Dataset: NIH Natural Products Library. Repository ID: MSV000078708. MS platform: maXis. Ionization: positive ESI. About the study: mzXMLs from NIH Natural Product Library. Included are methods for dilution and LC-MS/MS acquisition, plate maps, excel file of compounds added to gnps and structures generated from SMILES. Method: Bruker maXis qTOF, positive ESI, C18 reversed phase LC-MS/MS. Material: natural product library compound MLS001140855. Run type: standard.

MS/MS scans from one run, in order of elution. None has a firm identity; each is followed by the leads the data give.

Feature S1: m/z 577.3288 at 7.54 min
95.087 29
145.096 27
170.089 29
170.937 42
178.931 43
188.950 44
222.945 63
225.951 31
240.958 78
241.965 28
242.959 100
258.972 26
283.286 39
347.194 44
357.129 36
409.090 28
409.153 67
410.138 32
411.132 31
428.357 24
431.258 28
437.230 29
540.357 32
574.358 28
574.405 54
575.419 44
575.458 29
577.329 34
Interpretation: Low-mass fragments fit 145.096 C6H13N2O2+, 95.087 C7H11+.

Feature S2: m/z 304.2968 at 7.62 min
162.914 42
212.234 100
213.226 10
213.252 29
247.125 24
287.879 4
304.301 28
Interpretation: Best ion formula, uncertain: C21H38N+. A better scan would help confirm this. Much of the strong signal is not assigned to this ion.

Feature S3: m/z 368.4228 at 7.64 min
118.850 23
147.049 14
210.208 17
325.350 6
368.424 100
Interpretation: Best ion formula, uncertain: C25H54N+.

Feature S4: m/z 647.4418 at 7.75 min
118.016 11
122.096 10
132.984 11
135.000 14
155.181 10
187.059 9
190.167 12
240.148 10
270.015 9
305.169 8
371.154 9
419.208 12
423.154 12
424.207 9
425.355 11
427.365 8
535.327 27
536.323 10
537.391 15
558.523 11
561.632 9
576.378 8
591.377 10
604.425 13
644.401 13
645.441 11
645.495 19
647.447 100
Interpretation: Neutral losses: C4H8 to 591.377. Low-mass fragments fit 155.181 C11H23+.

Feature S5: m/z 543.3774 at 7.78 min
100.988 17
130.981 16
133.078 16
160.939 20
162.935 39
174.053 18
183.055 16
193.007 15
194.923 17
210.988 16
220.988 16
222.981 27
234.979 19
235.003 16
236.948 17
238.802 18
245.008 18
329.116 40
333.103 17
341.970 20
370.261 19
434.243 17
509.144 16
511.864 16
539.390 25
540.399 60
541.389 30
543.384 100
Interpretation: No confident match or formula.

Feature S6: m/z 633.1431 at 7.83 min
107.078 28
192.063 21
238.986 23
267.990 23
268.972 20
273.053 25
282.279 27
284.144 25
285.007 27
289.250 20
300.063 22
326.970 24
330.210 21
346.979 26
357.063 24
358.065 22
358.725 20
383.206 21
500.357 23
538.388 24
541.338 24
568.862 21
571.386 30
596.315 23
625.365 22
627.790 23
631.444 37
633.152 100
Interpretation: Best ion formula, uncertain: C27H30NaO16+. A better scan would help confirm this.

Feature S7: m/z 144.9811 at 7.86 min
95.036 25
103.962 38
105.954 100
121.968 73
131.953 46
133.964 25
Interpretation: Best ion formula, uncertain: C5H2N2NaS+. A better scan would help confirm this. Much of the strong signal is not assigned to this ion.

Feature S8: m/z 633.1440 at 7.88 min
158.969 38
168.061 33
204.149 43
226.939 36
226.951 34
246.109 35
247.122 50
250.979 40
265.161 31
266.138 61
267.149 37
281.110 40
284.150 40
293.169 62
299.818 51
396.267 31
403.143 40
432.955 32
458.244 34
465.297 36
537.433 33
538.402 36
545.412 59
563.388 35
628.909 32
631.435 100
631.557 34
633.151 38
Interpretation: Best ion formula, uncertain: C27H30NaO16+. A better scan would help confirm this. Much of the strong signal is not assigned to this ion.

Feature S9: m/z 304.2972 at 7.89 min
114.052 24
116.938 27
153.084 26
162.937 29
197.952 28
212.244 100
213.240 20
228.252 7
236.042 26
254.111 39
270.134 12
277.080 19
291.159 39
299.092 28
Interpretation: Composition C21H38N+; not identified further. A better scan would help confirm this. Much of the strong signal is not assigned to this ion.

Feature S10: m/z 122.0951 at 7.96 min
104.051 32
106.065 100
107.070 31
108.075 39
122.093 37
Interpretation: Composition C8H12N+; not identified further. A better scan would help confirm this.

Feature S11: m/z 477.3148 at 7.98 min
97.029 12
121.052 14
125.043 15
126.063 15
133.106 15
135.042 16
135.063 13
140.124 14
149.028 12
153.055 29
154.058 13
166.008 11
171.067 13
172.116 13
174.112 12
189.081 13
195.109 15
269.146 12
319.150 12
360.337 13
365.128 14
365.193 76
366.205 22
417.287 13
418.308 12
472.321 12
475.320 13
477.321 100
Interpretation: Best ion formula, uncertain: C26H46NaO6+. A better scan would help confirm this.

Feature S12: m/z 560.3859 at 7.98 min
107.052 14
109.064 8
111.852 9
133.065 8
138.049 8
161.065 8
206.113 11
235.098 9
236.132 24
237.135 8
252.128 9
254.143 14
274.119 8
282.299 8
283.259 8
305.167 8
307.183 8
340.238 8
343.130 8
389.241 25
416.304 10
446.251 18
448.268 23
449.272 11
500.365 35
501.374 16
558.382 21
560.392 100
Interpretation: Best ion formula, uncertain: C31H55NNaO6+. A better scan would help confirm this.

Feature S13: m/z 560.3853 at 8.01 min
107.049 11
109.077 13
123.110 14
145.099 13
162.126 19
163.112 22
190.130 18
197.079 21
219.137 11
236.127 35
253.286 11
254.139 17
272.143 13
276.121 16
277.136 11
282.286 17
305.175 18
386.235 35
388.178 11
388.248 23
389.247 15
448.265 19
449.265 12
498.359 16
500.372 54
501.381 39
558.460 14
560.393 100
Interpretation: Best ion formula, uncertain: C31H55NNaO6+. A better scan would help confirm this. Confidence 0.67.
Peak formulas, by exact mass: 560.393 C31H55NNaO6+ precursor; 500.372 C29H51NNaO4+ loss of C2H4O2; 448.265 C23H39NNaO6+; 388.248 C21H35NNaO4+; 386.235 C21H33NNaO4+; 197.079 C8H14NaO4+; 162.126 C9H17NNa+

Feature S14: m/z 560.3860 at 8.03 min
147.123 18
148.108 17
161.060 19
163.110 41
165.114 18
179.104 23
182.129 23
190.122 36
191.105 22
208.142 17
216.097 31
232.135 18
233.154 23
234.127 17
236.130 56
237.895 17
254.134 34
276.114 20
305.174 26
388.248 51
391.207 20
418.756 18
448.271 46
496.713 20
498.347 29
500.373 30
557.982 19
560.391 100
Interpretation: Best ion formula, uncertain: C31H55NNaO6+. A better scan would help confirm this. Confidence 0.68.
Peak formulas, by exact mass: 560.391 C31H55NNaO6+ precursor; 500.373 C29H51NNaO4+ loss of C2H4O2; 448.271 C23H39NNaO6+; 391.207 C20H32NaO6+; 388.248 C21H35NNaO4+; 236.130 C13H18NO3+; 232.135 C14H18NO2+; 191.105 C10H16NaO2+; 179.104 C9H16NaO2+; 165.114 C7H17O4+; 163.110 C9H16NaO+; 161.060 C10H9O2+; 148.108 C8H15NNa+

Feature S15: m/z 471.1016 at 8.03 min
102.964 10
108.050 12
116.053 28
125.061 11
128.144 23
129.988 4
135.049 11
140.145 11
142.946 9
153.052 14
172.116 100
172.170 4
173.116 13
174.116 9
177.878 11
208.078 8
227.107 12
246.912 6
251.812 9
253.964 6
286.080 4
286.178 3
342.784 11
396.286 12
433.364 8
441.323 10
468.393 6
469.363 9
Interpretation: Low-mass fragments fit 140.145 C9H18N+, 128.144 C8H18N+.
